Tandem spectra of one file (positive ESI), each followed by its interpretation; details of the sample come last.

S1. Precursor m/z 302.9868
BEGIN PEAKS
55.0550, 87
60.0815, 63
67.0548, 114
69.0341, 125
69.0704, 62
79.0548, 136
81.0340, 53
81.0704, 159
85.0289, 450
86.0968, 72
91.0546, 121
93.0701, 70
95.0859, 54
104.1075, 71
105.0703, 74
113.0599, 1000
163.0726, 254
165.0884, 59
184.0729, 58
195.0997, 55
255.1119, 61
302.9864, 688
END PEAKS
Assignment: Tentative composition C11H8N2NaO3S2+. This ion alone may not settle the call. Observed at 142 s.

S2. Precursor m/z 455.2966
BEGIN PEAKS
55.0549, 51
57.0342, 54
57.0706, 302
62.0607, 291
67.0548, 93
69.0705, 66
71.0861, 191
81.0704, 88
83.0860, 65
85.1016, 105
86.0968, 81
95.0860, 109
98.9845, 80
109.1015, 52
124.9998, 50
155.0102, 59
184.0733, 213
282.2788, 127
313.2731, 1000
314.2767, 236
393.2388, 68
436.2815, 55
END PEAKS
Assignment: Ion formula C21H45NO7P+; adduct and structure open. Likely class: Glycerophospholipids. What was isolated is the M+1 isotope of that ion. Confidence 0.93. Observed at 176 s.

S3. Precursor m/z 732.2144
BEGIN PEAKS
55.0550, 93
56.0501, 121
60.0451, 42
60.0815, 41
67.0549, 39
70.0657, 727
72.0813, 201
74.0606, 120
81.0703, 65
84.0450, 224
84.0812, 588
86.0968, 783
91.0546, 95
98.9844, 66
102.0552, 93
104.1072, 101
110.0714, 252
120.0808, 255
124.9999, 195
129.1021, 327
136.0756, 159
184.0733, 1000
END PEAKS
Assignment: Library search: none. No formula scored well. Low-mass fragments fit 120.0808 C8H10N+, 110.0714 C5H8N3+, 104.1072 C5H14NO+, 102.0552 C4H8NO2+, 91.0546 C7H7+, 86.0968 C5H12N+, 84.0812 C5H10N+, 84.0450 C4H6NO+, 81.0703 C6H9+, 74.0606 C3H8NO+, 72.0813 C4H10N+, 70.0657 C4H8N+, 56.0501 C3H6N+, 55.0550 C4H7+. Observed at 357 s.

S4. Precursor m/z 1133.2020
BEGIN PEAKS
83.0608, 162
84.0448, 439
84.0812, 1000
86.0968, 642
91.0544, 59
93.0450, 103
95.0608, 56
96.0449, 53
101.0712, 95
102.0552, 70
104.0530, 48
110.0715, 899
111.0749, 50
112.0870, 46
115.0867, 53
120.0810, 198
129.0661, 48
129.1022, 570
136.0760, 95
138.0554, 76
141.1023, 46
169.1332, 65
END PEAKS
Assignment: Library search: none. No formula scored well. Low-mass fragments fit 138.0554 C7H8NO2+, 120.0810 C8H10N+, 115.0867 C5H11N2O+, 110.0715 C5H8N3+, 102.0552 C4H8NO2+, 101.0712 C4H9N2O+, 96.0449 C5H6NO+, 95.0608 C5H7N2+, 93.0450 C5H5N2+, 91.0544 C7H7+, 86.0968 C5H12N+, 84.0812 C5H10N+, 84.0448 C4H6NO+, 83.0608 C4H7N2+. Observed at 363 s.

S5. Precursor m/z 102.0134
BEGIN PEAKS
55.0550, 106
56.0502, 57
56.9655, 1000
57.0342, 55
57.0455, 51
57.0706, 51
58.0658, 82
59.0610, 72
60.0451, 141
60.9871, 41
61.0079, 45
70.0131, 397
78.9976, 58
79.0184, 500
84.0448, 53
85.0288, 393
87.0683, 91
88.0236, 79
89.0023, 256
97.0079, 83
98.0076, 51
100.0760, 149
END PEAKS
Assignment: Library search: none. No formula scored well. Low-mass fragments fit 57.0342 C3H5O+. Observed at 405 s.

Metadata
Sample origin: Mus musculus
Acquired on: Q Exactive
Study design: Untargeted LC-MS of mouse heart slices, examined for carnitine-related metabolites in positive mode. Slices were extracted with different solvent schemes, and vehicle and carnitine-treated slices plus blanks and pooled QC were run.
Material: heart slices
Extract: methanol-water (1:1)
Latitude and longitude as deposited: 35.19 N, 97.44 W
Method: C8 column, positive mode, Q Exactive
Study: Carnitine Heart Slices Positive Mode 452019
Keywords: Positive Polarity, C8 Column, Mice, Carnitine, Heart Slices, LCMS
